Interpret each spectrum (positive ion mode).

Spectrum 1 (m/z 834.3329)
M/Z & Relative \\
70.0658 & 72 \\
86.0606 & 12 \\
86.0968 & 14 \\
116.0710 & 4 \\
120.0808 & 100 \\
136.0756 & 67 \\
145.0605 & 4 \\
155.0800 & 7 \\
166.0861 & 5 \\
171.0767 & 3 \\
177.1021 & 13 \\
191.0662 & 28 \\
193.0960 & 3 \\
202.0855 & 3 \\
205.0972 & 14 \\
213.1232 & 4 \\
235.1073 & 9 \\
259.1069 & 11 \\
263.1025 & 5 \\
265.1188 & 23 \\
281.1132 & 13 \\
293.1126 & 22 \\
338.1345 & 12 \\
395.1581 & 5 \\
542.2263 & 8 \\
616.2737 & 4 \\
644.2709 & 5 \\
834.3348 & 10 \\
By mass alone: 120.0808 C8H10N+, 86.0968 C5H12N+, 86.0606 C4H8NO+, 70.0658 C4H8N+. Often a marker: 120.0808 (phenylalanine immonium), 70.0658 (proline immonium); isomers are possible. It comes off at 6.7 min.

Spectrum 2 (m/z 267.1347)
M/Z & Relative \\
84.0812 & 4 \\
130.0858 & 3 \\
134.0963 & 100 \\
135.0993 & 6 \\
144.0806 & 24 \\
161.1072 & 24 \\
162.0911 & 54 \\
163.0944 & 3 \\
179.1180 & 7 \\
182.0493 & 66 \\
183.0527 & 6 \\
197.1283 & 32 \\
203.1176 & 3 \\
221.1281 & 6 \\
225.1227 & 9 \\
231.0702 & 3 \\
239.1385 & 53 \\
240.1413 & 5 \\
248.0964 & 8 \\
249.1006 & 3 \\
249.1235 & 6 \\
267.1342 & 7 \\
Ion C13H19N2O4+, likely [M+H]+ of C13H18N2O4; structure open. It comes off at 6.7 min.
Peak formulas, by exact mass: 84.0812 = C5H10N+; 134.0963 = C9H12N+; 144.0806 = C10H10N+; 161.1072 = C10H13N2+; 162.0911 = C10H12NO+; 179.1180 = C10H15N2O+ (C3H4O3 lost); 197.1283 = C10H17N2O2+ (C3H2O2 lost); 221.1281 = C12H17N2O2+ (CH2O2 lost); 225.1227 = C11H17N2O3+ (C2H2O lost); 239.1385 = C12H19N2O3+ (CO lost); 249.1235 = C13H17N2O3+ (H2O lost); 267.1342 = C13H19N2O4+ (precursor)
Chance of each structure for C13H18N2O4 [M+H]+: 0.19 CC(=O)NC(CCCCn1cccc1C=O)C(=O)O (in silico); 0.81 not listed

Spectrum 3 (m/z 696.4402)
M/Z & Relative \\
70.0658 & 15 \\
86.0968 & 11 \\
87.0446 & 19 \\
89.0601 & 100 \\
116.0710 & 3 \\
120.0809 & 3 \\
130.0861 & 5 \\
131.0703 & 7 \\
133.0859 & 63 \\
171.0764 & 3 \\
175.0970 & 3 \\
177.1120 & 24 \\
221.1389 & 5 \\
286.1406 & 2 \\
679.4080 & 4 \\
[M+NH4]+ of C30H62O16, probably HO-PEG15-OH, OCCOCCOCCOCCOCCOCCOCCOCCOCCOCCOCCOCCOCCOCCOCCO. Likely class: Organooxygen compounds. It comes off at 6.7 min.
Peak formulas, by exact mass: 87.0446 = C4H7O2+; 89.0601 = C4H9O2+ (*CCOCCO); 131.0703 = C6H11O3+; 133.0859 = C6H13O3+ (*CCOCCOCCO); 177.1120 = C8H17O4+ (*CCOCCOCCOCCO); 221.1389 = C10H21O5+ (*CCOCCOCCOCCOCCO)
Chance of each structure for C30H62O16 [M+NH4]+: 0.87 HO-PEG15-OH, OCCOCCOCCOCCOCCOCCOCCOCCOCCOCCOCCOCCOCCOCCOCCO; 0.13 not listed

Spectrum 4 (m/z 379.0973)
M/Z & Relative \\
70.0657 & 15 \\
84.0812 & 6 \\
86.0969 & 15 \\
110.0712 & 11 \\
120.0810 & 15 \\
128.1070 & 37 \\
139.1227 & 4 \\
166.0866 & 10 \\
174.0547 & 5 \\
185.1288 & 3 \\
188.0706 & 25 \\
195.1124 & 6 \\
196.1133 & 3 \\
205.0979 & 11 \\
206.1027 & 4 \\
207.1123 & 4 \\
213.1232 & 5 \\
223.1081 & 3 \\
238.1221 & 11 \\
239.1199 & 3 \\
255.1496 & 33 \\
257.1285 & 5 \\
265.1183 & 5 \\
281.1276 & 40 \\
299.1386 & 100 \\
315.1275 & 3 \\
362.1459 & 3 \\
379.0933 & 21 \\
Candidate ion formulas, none certain: C17H19N2O6S+ 0.10. By mass alone: 128.1070 C7H14NO+, 120.0810 C8H10N+, 110.0712 C5H8N3+, 86.0969 C5H12N+, 84.0812 C5H10N+, 70.0657 C4H8N+. Often a marker: 86.0969 (leucine or isoleucine immonium), 70.0657 (proline immonium); isomers are possible. It comes off at 6.7 min.

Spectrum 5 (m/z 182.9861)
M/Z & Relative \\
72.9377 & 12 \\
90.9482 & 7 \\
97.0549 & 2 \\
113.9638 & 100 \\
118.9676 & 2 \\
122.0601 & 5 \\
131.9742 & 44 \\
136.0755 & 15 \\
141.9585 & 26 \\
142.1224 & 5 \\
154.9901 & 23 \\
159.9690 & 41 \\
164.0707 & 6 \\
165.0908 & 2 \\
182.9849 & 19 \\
Reads as inorganic or metal-containing ion. It comes off at 6.7 min.

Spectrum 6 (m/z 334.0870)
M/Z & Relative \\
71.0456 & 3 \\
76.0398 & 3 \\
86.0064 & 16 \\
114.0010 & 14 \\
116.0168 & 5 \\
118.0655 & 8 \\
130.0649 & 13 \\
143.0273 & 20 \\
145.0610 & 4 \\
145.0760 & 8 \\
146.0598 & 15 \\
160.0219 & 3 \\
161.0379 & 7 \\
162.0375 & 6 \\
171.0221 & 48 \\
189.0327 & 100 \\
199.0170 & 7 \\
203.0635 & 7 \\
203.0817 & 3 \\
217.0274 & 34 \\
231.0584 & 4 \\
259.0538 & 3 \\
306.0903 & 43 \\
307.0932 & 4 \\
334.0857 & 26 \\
Ion C15H16N3O4S+, likely [M+H]+ of C15H15N3O4S; structure open. Likely class: Carboxylic acids and derivatives. It comes off at 6.7 min.
Peak formulas, by exact mass: 86.0064 = C3H4NS+; 114.0010 = C4H4NOS+; 116.0168 = C4H6NOS+; 118.0655 = C8H8N+; 130.0649 = C9H8N+; 143.0273 = C5H7N2OS+; 145.0760 = C9H9N2+; 146.0598 = C9H8NO+; 162.0375 = C9H8NS+; 199.0170 = C7H7N2O3S+; 203.0635 = C11H11N2S+; 217.0274 = C7H9N2O4S+; 231.0584 = C12H11N2OS+; 306.0903 = C14H16N3O3S+ (CO lost); 334.0857 = C15H16N3O4S+ (precursor)
Chance of each structure for C15H15N3O4S [M+H]+: 0.15 O=C(O)CNC(=O)C1CSC(c2c[nH]c3ccccc23)C(=O)N1 (in silico); 0.03 O=CN1C(C(=O)NCC(=O)O)CSC1c1c[nH]c2ccccc12 (in silico); 0.82 not listed

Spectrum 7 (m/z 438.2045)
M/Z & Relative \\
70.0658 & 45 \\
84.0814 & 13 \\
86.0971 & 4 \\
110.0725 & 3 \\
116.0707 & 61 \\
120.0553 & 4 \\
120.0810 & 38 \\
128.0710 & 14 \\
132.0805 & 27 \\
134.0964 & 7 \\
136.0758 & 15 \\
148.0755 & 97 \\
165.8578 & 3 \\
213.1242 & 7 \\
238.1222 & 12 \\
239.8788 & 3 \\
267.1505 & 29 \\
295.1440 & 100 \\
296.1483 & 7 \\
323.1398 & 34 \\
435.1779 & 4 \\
By mass alone: 136.0758 C8H10NO+, 134.0964 C9H12N+, 132.0805 C9H10N+, 128.0710 C6H10NO2+, 120.0810 C8H10N+, 116.0707 C5H10NO2+, 84.0814 C5H10N+, 70.0658 C4H8N+. Often a marker: 120.0810 (phenylalanine immonium), 70.0658 (proline immonium); isomers are possible. It comes off at 6.7 min.

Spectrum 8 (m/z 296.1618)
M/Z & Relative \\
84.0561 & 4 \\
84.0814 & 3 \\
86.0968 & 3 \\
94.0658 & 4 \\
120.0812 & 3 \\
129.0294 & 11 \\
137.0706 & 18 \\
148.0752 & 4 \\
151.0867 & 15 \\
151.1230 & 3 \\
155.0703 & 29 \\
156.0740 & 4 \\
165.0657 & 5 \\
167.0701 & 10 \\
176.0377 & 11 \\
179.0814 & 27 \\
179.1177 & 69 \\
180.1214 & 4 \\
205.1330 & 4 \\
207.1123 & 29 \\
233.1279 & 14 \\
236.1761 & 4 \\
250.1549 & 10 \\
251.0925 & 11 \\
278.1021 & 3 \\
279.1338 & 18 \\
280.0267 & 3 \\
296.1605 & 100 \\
Candidate ion formulas, none certain: C14H22N3O4+ 0.79. If right, neutral C14H21N3O4, [M+H]+. Assuming C14H22N3O4+: main product ions: 279.1338 C14H19N2O4+, 250.1549 C13H20N3O2+, 233.1279 C13H17N2O2+, 207.1123 C11H15N2O2+, 205.1330 C12H17N2O+, 179.1177 C10H15N2O+, 179.0814 C9H11N2O2+, 167.0701 C9H11O3+, 165.0657 C8H9N2O2+, 155.0703 C8H11O3+, 151.1230 C9H15N2+, 151.0867 C8H11N2O+, 148.0752 C9H10NO+, 137.0706 C7H9N2O+, 129.0294 C4H5N2O3+, 120.0812 C8H10N+, 94.0658 C6H8N+, 86.0968 C5H12N+, 84.0814 C5H10N+, 84.0561 C3H6N3+. It comes off at 6.7 min.

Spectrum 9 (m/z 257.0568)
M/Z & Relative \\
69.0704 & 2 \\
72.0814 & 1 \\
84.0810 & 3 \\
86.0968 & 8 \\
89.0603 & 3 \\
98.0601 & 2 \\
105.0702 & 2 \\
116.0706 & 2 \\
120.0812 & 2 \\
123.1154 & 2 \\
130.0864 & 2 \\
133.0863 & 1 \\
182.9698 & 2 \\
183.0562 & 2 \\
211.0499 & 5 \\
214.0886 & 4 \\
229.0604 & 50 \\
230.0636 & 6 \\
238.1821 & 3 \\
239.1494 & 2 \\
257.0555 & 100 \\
Candidate ion formulas, none certain: C13H9N2O4+ 0.27. By mass alone: 89.0603 C4H9O2+. It comes off at 6.7 min.

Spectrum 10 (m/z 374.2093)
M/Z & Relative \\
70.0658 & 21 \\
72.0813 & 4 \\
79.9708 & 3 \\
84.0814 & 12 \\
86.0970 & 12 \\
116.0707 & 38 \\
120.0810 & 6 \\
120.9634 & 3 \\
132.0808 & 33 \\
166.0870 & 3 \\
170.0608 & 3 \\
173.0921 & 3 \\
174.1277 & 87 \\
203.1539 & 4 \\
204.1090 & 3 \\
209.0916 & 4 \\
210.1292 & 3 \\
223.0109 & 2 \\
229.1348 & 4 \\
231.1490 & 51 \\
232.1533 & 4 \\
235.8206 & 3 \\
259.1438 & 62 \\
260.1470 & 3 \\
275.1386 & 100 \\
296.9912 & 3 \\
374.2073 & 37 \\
By mass alone: 174.1277 C12H16N+, 132.0808 C9H10N+, 120.0810 C8H10N+, 116.0707 C5H10NO2+, 86.0970 C5H12N+, 84.0814 C5H10N+, 70.0658 C4H8N+. Often a marker: 70.0658 (proline immonium); isomers are possible. It comes off at 6.7 min.

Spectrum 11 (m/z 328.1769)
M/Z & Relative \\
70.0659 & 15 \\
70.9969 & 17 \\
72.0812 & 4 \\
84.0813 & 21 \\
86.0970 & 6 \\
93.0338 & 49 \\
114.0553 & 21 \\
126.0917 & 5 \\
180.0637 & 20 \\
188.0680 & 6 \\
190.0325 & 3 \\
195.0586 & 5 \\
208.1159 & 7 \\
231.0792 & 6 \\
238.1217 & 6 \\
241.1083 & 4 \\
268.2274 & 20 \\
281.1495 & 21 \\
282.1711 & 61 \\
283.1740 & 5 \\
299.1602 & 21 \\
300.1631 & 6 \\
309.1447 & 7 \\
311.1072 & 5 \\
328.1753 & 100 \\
Candidate ion formulas, none certain: C16H26NO6+ 0.52. If right, neutral C16H25NO6, [M+H]+. Assuming C16H26NO6+: peaks explained: 282.1711 C15H24NO4+, 241.1083 C12H17O5+, 238.1217 C16H16NO+, 126.0917 C7H12NO+, 114.0553 C5H8NO2+, 93.0338 C6H5O+, 86.0970 C5H12N+, 84.0813 C5H10N+, 72.0812 C4H10N+, 70.0659 C4H8N+. Precursor loses CH2O2 to 282.1711. It comes off at 6.7 min.

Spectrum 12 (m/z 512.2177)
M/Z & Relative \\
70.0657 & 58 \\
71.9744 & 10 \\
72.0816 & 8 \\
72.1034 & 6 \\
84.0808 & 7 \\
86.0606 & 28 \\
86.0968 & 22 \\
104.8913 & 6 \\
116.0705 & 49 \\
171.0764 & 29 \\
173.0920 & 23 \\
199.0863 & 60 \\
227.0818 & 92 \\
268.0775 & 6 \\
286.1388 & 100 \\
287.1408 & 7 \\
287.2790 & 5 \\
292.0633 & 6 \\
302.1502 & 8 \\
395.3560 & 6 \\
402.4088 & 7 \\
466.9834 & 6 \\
By mass alone: 173.0920 C7H13N2O3+, 171.0764 C7H11N2O3+, 116.0705 C5H10NO2+, 86.0968 C5H12N+, 86.0606 C4H8NO+, 84.0808 C5H10N+, 72.0816 C4H10N+, 70.0657 C4H8N+. Often a marker: 86.0968 (leucine or isoleucine immonium), 70.0657 (proline immonium); isomers are possible. It comes off at 6.7 min.

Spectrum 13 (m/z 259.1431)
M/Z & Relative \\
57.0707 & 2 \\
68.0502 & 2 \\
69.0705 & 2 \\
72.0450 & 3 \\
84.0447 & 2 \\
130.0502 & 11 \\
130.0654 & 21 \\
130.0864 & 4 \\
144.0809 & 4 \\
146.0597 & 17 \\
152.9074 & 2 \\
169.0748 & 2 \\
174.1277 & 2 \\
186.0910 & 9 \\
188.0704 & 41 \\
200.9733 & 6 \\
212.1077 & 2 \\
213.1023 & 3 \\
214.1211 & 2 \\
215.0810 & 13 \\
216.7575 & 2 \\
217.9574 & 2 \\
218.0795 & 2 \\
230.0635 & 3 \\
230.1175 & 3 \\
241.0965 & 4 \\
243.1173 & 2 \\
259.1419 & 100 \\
Candidate ion formulas, none certain: C15H19N2O2+ 0.17. By mass alone: 144.0809 C10H10N+, 130.0864 C6H12NO2+, 130.0654 C9H8N+, 72.0450 C3H6NO+, 68.0502 C4H6N+, 57.0707 C4H9+. Often a marker: 130.0654 (indole methylene); isomers are possible. It comes off at 6.8 min.

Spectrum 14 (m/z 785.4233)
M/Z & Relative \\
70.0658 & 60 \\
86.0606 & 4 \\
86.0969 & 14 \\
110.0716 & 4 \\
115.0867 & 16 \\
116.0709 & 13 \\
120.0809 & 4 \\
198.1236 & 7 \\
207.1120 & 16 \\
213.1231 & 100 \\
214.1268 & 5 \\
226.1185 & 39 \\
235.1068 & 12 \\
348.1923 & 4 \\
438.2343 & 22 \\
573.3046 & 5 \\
By mass alone: 116.0709 C5H10NO2+, 115.0867 C5H11N2O+, 86.0969 C5H12N+, 70.0658 C4H8N+. Often a marker: 70.0658 (proline immonium); isomers are possible. It comes off at 6.8 min.

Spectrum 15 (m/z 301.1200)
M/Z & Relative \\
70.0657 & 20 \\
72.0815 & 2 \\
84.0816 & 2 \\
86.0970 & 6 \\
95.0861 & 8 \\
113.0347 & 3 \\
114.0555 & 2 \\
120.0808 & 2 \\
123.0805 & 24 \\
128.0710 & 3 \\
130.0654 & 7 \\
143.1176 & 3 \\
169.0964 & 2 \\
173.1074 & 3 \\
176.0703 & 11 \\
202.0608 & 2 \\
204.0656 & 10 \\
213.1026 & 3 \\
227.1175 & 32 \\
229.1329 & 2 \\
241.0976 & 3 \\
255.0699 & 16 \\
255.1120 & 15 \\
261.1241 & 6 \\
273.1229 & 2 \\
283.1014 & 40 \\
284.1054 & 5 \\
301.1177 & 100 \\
By mass alone: 173.1074 C11H13N2+, 130.0654 C9H8N+, 128.0710 C6H10NO2+, 120.0808 C8H10N+, 114.0555 C5H8NO2+, 113.0347 C4H5N2O2+, 95.0861 C7H11+, 86.0970 C5H12N+, 84.0816 C5H10N+, 70.0657 C4H8N+. Often a marker: 130.0654 (indole methylene), 86.0970 (leucine or isoleucine immonium), 70.0657 (proline immonium); isomers are possible. It comes off at 6.8 min.

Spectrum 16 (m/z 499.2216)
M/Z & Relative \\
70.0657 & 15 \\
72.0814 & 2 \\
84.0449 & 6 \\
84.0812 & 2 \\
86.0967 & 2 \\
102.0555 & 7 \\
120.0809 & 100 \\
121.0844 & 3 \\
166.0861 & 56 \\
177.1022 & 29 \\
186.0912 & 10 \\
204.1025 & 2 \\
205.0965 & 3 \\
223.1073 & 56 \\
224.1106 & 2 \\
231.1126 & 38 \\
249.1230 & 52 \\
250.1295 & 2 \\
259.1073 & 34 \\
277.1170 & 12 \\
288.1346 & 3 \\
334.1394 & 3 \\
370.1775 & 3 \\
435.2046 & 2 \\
Candidate ion formulas, none certain: C30H31N2O5+ 0.09. By mass alone: 120.0809 C8H10N+, 102.0555 C4H8NO2+, 84.0449 C4H6NO+, 70.0657 C4H8N+. Often a marker: 120.0809 (phenylalanine immonium); isomers are possible. It comes off at 6.8 min.

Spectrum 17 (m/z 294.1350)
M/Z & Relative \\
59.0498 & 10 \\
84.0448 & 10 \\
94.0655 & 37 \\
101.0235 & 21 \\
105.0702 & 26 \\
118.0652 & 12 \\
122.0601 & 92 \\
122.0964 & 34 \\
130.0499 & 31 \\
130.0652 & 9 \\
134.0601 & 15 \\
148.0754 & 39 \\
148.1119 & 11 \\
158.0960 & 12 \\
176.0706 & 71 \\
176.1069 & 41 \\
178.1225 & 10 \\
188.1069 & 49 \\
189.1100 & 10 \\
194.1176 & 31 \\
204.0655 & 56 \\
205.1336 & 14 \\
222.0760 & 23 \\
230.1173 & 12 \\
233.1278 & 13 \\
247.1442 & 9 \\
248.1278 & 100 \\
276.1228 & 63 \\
Tentative composition C15H20NO5+. It comes off at 6.8 min.
Peak formulas, by exact mass: 59.0498 = C3H7O+; 84.0448 = C4H6NO+; 94.0655 = C6H8N+; 101.0235 = C4H5O3+; 105.0702 = C8H9+; 118.0652 = C8H8N+; 122.0601 = C7H8NO+; 122.0964 = C8H12N+; 130.0499 = C5H8NO3+; 130.0652 = C9H8N+; 134.0601 = C8H8NO+; 148.0754 = C9H10NO+; 148.1119 = C10H14N+; 158.0960 = C11H12N+; 176.0706 = C10H10NO2+; 176.1069 = C11H14NO+; 178.1225 = C11H16NO+; 188.1069 = C12H14NO+; 194.1176 = C11H16NO2+; 204.0655 = C11H10NO3+ (C4H10O2 lost); 222.0760 = C11H12NO4+ (C4H8O lost); 230.1173 = C14H16NO2+ (CH2O2 + H2O lost); 248.1278 = C14H18NO3+ (CH2O2 lost); 276.1228 = C15H18NO4+ (H2O lost)

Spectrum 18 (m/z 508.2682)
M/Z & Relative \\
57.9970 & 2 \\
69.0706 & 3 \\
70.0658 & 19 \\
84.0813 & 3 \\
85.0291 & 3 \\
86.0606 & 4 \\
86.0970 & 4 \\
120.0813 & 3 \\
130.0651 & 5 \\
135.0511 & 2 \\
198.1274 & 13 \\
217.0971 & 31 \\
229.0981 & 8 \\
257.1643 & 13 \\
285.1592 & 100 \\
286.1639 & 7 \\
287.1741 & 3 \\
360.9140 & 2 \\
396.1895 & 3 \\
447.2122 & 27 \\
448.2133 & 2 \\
By mass alone: 130.0651 C9H8N+, 70.0658 C4H8N+. Often a marker: 70.0658 (proline immonium); isomers are possible. It comes off at 6.8 min.

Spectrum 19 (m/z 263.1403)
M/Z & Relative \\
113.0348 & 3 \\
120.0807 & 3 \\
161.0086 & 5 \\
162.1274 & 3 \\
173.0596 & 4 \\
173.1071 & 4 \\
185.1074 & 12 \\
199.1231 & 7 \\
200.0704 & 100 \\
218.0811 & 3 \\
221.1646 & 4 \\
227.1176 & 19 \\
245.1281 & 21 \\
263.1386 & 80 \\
Tentative composition C14H19N2O3+. It comes off at 6.8 min.
Peak formulas, by exact mass: 173.0596 = C11H9O2+ (C3H10N2O lost); 173.1071 = C11H13N2+ (C3H6O3 lost); 185.1074 = C12H13N2+ (C2H6O3 lost); 199.1231 = C13H15N2+ (CH2O2 + H2O lost); 200.0704 = C12H10NO2+ (C2H9NO lost); 227.1176 = C14H15N2O+ (2 H2O lost); 245.1281 = C14H17N2O2+ (H2O lost); 263.1386 = C14H19N2O3+ (precursor)

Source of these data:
Organisms in the study include: Maribacter ulvicola strain DSM 15366, Algoriphagus sp. PR1, Zobellia uliginosa, Labrenzia sp. 011
This injection: extract: SPE with methanol steps (20, 50, 100%); medium: marine broth
Data set: SPE extracts of four marine bacteria cultured in marine broth
